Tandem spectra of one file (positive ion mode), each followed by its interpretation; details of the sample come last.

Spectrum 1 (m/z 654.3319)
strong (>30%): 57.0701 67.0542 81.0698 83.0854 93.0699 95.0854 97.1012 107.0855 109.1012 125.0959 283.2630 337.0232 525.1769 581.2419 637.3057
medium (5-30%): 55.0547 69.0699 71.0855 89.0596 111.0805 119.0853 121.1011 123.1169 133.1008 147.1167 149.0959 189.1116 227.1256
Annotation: Tentatively CC(C)(C)c1ccc(OP2(=O)OCC3(CO2)COP(=O)(Oc2ccc(C(C)(C)C)cc2C(C)(C)C)OC3)c(C(C)(C)C)c1 (C33H50O8P2, [M+NH4]+). This scan alone may not settle the call. Retention time: 8.3 min.
Fragment ions: 637.3057 = C33H51O8P2+ (NH3 lost); 581.2419 = C29H43O8P2+ (C4H11N lost); 337.0232 = C11H15O8P2+; 283.2630 = C18H35O2+; 189.1116 = C9H17O4+; 149.0959 = C10H13O+; 147.1167 = C11H15+; 133.1008 = C10H13+; 123.1169 = C9H15+; 119.0853 = C9H11+; 111.0805 = C7H11O+; 109.1012 = C8H13+; 107.0855 = C8H11+; 97.1012 = C7H13+; 95.0854 = C7H11+; 93.0699 = C7H9+; 83.0854 = C6H11+; 81.0698 = C6H9+; 71.0855 = C5H11+; 69.0699 = C5H9+; 67.0542 = C5H7+; 57.0701 = C4H9+; 55.0547 = C4H7+
Chance of each structure for C33H50O8P2 [M+NH4]+: CC(C)(C)c1ccc(OP2(=O)OCC3(CO2)COP(=O)(Oc2ccc(C(C)(C)C)cc2C(C)(C)C)OC3)c(C(C)(C)C)c1: 0.60; other: 0.40

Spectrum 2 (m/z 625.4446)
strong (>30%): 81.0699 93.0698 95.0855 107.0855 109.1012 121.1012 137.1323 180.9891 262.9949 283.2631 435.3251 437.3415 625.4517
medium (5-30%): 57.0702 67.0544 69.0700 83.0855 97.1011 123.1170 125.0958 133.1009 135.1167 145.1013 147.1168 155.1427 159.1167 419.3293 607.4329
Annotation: Mass differences fit H2O to 607.4329. Low-mass fragments fit 159.1167 C12H15+, 155.1427 C10H19O+, 147.1168 C11H15+, 145.1013 C11H13+, 137.1323 C10H17+, 135.1167 C10H15+, 133.1009 C10H13+, 123.1170 C9H15+, 109.1012 C8H13+, 107.0855 C8H11+, 97.1011 C7H13+, 95.0855 C7H11+, 93.0698 C7H9+, 83.0855 C6H11+, 81.0699 C6H9+, 69.0700 C5H9+, 67.0544 C5H7+, 57.0702 C4H9+. Tentative formulas, best first: C37H62NaO6+, score 0.09. Retention time: 8.3 min.

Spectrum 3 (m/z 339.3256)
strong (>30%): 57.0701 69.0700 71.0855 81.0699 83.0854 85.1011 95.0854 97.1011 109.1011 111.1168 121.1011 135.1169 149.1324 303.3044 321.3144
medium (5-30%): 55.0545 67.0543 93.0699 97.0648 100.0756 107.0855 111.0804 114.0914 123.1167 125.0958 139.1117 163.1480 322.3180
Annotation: Tentatively 8-hydroxydocosanoic acid, CCCCCCCCCCCCCCC(O)CCCCCCC(=O)O or a related isomer (C22H44O3, [M+H-H2O]+). Retention time: 8.3 min.
Fragment ions: 321.3144 = C22H41O+ (H2O lost); 303.3044 = C22H39+ (2 H2O lost); 163.1480 = C12H19+; 149.1324 = C11H17+; 139.1117 = C9H15O+; 135.1169 = C10H15+; 123.1167 = C9H15+; 111.1168 = C8H15+; 111.0804 = C7H11O+; 109.1011 = C8H13+; 107.0855 = C8H11+; 97.1011 = C7H13+; 97.0648 = C6H9O+; 95.0854 = C7H11+; 93.0699 = C7H9+; 85.1011 = C6H13+; 83.0854 = C6H11+; 81.0699 = C6H9+; 71.0855 = C5H11+; 69.0700 = C5H9+; 67.0543 = C5H7+; 57.0701 = C4H9+; 55.0545 = C4H7+

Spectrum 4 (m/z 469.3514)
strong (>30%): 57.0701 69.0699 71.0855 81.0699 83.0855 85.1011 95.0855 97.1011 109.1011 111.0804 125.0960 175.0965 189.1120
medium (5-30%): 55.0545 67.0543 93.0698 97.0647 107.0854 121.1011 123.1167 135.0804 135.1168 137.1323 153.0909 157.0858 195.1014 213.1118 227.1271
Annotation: Ion formula probably C27H49O6+. Retention time: 8.3 min.
Fragment ions: 227.1271 = C12H19O4+; 213.1118 = C11H17O4+; 195.1014 = C11H15O3+; 189.1120 = C9H17O4+; 175.0965 = C8H15O4+; 157.0858 = C8H13O3+; 153.0909 = C9H13O2+; 137.1323 = C10H17+; 135.1168 = C10H15+; 135.0804 = C9H11O+; 123.1167 = C9H15+; 111.0804 = C7H11O+; 109.1011 = C8H13+; 107.0854 = C8H11+; 97.1011 = C7H13+; 97.0647 = C6H9O+; 95.0855 = C7H11+; 93.0698 = C7H9+; 85.1011 = C6H13+; 83.0855 = C6H11+; 81.0699 = C6H9+; 71.0855 = C5H11+; 69.0699 = C5H9+; 67.0543 = C5H7+; 57.0701 = C4H9+; 55.0545 = C4H7+

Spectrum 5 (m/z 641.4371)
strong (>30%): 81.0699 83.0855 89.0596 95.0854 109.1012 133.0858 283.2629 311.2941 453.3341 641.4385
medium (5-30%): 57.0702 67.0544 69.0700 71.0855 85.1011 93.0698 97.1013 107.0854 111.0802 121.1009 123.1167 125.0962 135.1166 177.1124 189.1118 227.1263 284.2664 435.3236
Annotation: Low-mass fragments fit 135.1166 C10H15+, 133.0858 C6H13O3+, 123.1167 C9H15+, 111.0802 C7H11O+, 109.1012 C8H13+, 107.0854 C8H11+, 97.1013 C7H13+, 95.0854 C7H11+, 93.0698 C7H9+, 89.0596 C4H9O2+, 85.1011 C6H13+, 83.0855 C6H11+, 81.0699 C6H9+, 71.0855 C5H11+, 69.0700 C5H9+, 67.0544 C5H7+, 57.0702 C4H9+. Tentative formulas, best first: C32H66O10P+, score 0.44. Retention time: 8.3 min.

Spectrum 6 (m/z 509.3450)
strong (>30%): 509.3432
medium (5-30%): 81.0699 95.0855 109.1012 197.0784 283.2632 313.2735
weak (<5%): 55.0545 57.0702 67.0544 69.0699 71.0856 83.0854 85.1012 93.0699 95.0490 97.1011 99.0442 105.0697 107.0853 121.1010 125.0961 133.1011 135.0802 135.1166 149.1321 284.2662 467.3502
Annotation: Ion C27H50NaO7+, likely [M+Na]+ of C27H50O7; structure open. Retention time: 8.3 min.
Fragment ions: 509.3432 = precursor; 313.2735 = C19H37O3+; 283.2632 = C18H35O2+; 197.0784 = C8H14NaO4+; 149.1321 = C11H17+; 135.1166 = C10H15+; 135.0802 = C9H11O+; 133.1011 = C10H13+; 109.1012 = C8H13+; 107.0853 = C8H11+; 105.0697 = C8H9+; 99.0442 = C5H7O2+; 97.1011 = C7H13+; 95.0855 = C7H11+; 95.0490 = C6H7O+; 93.0699 = C7H9+; 85.1012 = C6H13+; 83.0854 = C6H11+; 81.0699 = C6H9+; 71.0856 = C5H11+; 69.0699 = C5H9+; 67.0544 = C5H7+; 57.0702 = C4H9+; 55.0545 = C4H7+

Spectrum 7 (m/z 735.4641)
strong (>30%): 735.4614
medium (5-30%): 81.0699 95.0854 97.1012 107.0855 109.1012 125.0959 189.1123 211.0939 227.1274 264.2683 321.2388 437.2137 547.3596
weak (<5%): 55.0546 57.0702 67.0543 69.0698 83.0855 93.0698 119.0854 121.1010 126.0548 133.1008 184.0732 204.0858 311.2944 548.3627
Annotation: Ion formula probably C39H68NaO11+. Retention time: 8.3 min.
Fragment ions: 735.4614 = precursor; 547.3596 = C30H52NaO7+; 437.2137 = C21H34NaO8+; 321.2388 = C18H34NaO3+; 311.2944 = C20H39O2+; 227.1274 = C12H19O4+; 211.0939 = C9H16NaO4+; 189.1123 = C9H17O4+; 184.0732 = C9H12O4+•; 133.1008 = C10H13+; 119.0854 = C9H11+; 109.1012 = C8H13+; 107.0855 = C8H11+; 97.1012 = C7H13+; 95.0854 = C7H11+; 93.0698 = C7H9+; 83.0855 = C6H11+; 81.0699 = C6H9+; 69.0698 = C5H9+; 67.0543 = C5H7+; 57.0702 = C4H9+; 55.0546 = C4H7+

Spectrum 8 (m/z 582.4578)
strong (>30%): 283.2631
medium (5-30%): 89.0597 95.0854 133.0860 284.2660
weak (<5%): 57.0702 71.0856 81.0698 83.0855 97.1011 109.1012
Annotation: Tentatively CCCCCCCCCCCCCCCC(=O)OCCOCCOCCOCCOCCOCCOCCO or a related isomer (C30H60O9, [M+NH4]+). Retention time: 8.4 min.
Fragment ions: 283.2631 = C18H35O2+; 133.0860 = C6H13O3+; 109.1012 = C8H13+; 95.0854 = C7H11+; 89.0597 = C4H9O2+; 81.0698 = C6H9+; 57.0702 = C4H9+
Chance of each structure for C30H60O9 [M+NH4]+: CCCCCCCCCCCCCCCC(=O)OCCOCCOCCOCCOCCOCCOCCO: 0.70; other: 0.30

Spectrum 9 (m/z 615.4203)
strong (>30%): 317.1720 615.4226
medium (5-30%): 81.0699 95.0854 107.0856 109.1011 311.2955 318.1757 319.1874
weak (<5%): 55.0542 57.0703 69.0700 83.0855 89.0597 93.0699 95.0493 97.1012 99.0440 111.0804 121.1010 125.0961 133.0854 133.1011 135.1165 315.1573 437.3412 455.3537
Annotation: Low-mass fragments fit 109.1011 C8H13+, 107.0856 C8H11+, 95.0854 C7H11+, 81.0699 C6H9+. Retention time: 8.4 min.

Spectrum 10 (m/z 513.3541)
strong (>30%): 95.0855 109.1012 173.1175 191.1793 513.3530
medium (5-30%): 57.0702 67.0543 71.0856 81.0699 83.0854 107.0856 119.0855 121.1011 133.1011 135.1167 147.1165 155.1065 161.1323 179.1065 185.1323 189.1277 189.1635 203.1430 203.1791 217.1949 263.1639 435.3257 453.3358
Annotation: Ion formula probably C30H50NaO5+. This scan alone may not settle the call. Retention time: 8.4 min.
Fragment ions: 513.3530 = precursor; 453.3358 = C30H45O3+ (H5NaO2 lost); 435.3257 = C30H43O2+ (H7NaO3 lost); 263.1639 = C16H23O3+; 217.1949 = C16H25+; 203.1791 = C15H23+; 203.1430 = C14H19O+; 191.1793 = C14H23+; 189.1635 = C14H21+; 189.1277 = C13H17O+; 185.1323 = C14H17+; 179.1065 = C11H15O2+; 173.1175 = C9H17O3+; 161.1323 = C12H17+; 155.1065 = C9H15O2+; 147.1165 = C11H15+; 135.1167 = C10H15+; 133.1011 = C10H13+; 119.0855 = C9H11+; 109.1012 = C8H13+; 107.0856 = C8H11+; 95.0855 = C7H11+; 83.0854 = C6H11+; 81.0699 = C6H9+; 71.0856 = C5H11+; 67.0543 = C5H7+; 57.0702 = C4H9+

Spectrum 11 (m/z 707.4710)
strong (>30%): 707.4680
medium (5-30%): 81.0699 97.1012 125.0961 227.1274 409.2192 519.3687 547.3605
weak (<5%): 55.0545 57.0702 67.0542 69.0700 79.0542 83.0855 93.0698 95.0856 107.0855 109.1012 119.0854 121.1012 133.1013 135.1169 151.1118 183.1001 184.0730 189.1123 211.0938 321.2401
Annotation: Low-mass fragments fit 151.1118 C10H15O+, 135.1169 C10H15+, 133.1013 C10H13+, 119.0854 C9H11+, 109.1012 C8H13+, 107.0855 C8H11+, 97.1012 C7H13+, 95.0856 C7H11+, 93.0698 C7H9+, 83.0855 C6H11+, 81.0699 C6H9+, 79.0542 C6H7+, 69.0700 C5H9+, 67.0542 C5H7+, 57.0702 C4H9+, 55.0545 C4H7+. Retention time: 8.4 min.

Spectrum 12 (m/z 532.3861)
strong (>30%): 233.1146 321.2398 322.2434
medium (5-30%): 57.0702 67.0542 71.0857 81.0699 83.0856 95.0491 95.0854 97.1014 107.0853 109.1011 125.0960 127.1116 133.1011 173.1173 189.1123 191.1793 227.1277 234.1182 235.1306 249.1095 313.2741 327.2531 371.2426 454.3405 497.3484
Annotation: Ion formula probably C28H54NO8+. Retention time: 8.4 min.

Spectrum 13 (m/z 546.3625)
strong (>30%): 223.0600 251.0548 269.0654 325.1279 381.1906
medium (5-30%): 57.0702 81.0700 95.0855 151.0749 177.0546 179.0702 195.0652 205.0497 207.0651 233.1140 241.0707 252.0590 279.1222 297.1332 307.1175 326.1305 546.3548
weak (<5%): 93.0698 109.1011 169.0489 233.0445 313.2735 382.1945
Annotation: Ion C28H52NO9+, likely [M+NH4]+ of C28H48O9; structure open. Retention time: 8.4 min.
Fragment ions: 297.1332 = C15H21O6+; 279.1222 = C15H19O5+; 269.0654 = C12H13O7+; 251.0548 = C12H11O6+; 241.0707 = C11H13O6+; 233.0445 = C12H9O5+; 223.0600 = C11H11O5+; 207.0651 = C11H11O4+; 205.0497 = C11H9O4+; 195.0652 = C10H11O4+; 179.0702 = C10H11O3+; 177.0546 = C10H9O3+; 169.0489 = C8H9O4+; 151.0749 = C9H11O2+; 109.1011 = C8H13+; 95.0855 = C7H11+; 93.0698 = C7H9+; 81.0700 = C6H9+; 57.0702 = C4H9+

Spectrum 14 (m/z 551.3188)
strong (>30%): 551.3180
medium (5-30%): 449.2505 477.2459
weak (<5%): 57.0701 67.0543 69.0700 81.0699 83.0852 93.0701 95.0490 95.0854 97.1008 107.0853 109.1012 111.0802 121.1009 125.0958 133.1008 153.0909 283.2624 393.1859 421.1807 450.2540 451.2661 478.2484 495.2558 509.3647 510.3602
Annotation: Ion formula probably C28H48NaO9+. Retention time: 8.4 min.
Fragment ions: 551.3180 = precursor; 495.2558 = C24H40NaO9+ (C4H8 lost); 477.2459 = C24H38NaO8+ (C4H10O lost); 451.2661 = C23H40NaO7+; 449.2505 = C23H38NaO7+; 283.2624 = C18H35O2+; 153.0909 = C9H13O2+; 133.1008 = C10H13+; 111.0802 = C7H11O+; 109.1012 = C8H13+; 107.0853 = C8H11+; 97.1008 = C7H13+; 95.0854 = C7H11+; 95.0490 = C6H7O+; 93.0701 = C7H9+; 83.0852 = C6H11+; 81.0699 = C6H9+; 69.0700 = C5H9+; 67.0543 = C5H7+; 57.0701 = C4H9+

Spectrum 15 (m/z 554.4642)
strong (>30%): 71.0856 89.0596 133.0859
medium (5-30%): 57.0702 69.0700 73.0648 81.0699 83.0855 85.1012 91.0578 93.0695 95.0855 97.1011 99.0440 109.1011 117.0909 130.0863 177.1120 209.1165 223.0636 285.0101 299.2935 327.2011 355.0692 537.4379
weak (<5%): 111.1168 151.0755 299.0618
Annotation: Tentatively CCCCCCCCCCCCCCCOCCOCCOCCOCCOCCOCCOCCO or a related isomer (C29H60O8, [M+NH4]+). Class: Organooxygen compounds. Retention time: 8.4 min.
Fragment ions: 327.2011 = C14H31O8+; 299.2935 = C19H39O2+; 209.1165 = C12H17O3+; 151.0755 = C9H11O2+; 117.0909 = C6H13O2+; 111.1168 = C8H15+; 109.1011 = C8H13+; 99.0440 = C5H7O2+; 97.1011 = C7H13+; 95.0855 = C7H11+; 93.0695 = C7H9+; 85.1012 = C6H13+; 83.0855 = C6H11+; 81.0699 = C6H9+; 73.0648 = C4H9O+; 71.0856 = C5H11+; 69.0700 = C5H9+; 57.0702 = C4H9+
Chance of each structure for C29H60O8 [M+NH4]+: CCCCCCCCCCCCCCCOCCOCCOCCOCCOCCOCCOCCO: 0.61; other: 0.39

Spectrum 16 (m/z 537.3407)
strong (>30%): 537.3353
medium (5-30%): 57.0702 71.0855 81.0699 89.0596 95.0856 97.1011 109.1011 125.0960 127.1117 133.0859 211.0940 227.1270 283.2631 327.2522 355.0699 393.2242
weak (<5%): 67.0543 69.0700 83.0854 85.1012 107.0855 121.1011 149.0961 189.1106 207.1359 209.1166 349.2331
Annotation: Low-mass fragments fit 149.0961 C10H13O+, 133.0859 C6H13O3+, 127.1117 C8H15O+, 109.1011 C8H13+, 107.0855 C8H11+, 97.1011 C7H13+, 95.0856 C7H11+, 89.0596 C4H9O2+, 85.1012 C6H13+, 83.0854 C6H11+, 81.0699 C6H9+, 71.0855 C5H11+, 69.0700 C5H9+, 67.0543 C5H7+, 57.0702 C4H9+. Retention time: 8.4 min.

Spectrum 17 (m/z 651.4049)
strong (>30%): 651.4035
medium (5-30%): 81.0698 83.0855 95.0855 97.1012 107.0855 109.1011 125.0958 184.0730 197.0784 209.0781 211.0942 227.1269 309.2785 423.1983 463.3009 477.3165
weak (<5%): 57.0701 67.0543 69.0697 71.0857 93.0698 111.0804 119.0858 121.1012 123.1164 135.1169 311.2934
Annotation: Low-mass fragments fit 135.1169 C10H15+, 123.1164 C9H15+, 119.0858 C9H11+, 111.0804 C7H11O+, 109.1011 C8H13+, 107.0855 C8H11+, 97.1012 C7H13+, 95.0855 C7H11+, 93.0698 C7H9+, 83.0855 C6H11+, 81.0698 C6H9+, 71.0857 C5H11+, 69.0697 C5H9+, 67.0543 C5H7+, 57.0701 C4H9+. Retention time: 8.4 min.

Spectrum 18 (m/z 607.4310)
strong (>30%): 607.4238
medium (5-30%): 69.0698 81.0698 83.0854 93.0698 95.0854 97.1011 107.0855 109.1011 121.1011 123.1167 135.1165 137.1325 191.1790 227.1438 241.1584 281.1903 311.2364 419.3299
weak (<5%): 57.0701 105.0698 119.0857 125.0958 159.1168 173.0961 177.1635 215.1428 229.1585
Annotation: Low-mass fragments fit 159.1168 C12H15+, 137.1325 C10H17+, 135.1165 C10H15+, 123.1167 C9H15+, 119.0857 C9H11+, 109.1011 C8H13+, 107.0855 C8H11+, 105.0698 C8H9+, 97.1011 C7H13+, 95.0854 C7H11+, 93.0698 C7H9+, 83.0854 C6H11+, 81.0698 C6H9+, 69.0698 C5H9+, 57.0701 C4H9+. Retention time: 8.4 min.

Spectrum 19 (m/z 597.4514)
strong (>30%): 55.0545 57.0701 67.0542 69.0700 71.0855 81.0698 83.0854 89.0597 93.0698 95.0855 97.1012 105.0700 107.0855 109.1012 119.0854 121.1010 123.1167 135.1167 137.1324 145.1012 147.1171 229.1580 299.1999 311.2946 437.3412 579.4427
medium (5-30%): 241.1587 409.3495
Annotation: Ion formula probably C38H61O5+. Another ion of the same compound would help confirm this. Retention time: 8.4 min.
Fragment ions: 437.3412 = C30H45O2+; 311.2946 = C20H39O2+; 299.1999 = C20H27O2+; 241.1587 = C17H21O+; 229.1580 = C16H21O+; 147.1171 = C11H15+; 145.1012 = C11H13+; 137.1324 = C10H17+; 135.1167 = C10H15+; 123.1167 = C9H15+; 119.0854 = C9H11+; 109.1012 = C8H13+; 107.0855 = C8H11+; 105.0700 = C8H9+; 97.1012 = C7H13+; 95.0855 = C7H11+; 93.0698 = C7H9+; 83.0854 = C6H11+; 81.0698 = C6H9+; 71.0855 = C5H11+; 69.0700 = C5H9+; 67.0542 = C5H7+; 57.0701 = C4H9+; 55.0545 = C4H7+

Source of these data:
Source given for the study: built environment
Acquired on: Q Exactive
Sample: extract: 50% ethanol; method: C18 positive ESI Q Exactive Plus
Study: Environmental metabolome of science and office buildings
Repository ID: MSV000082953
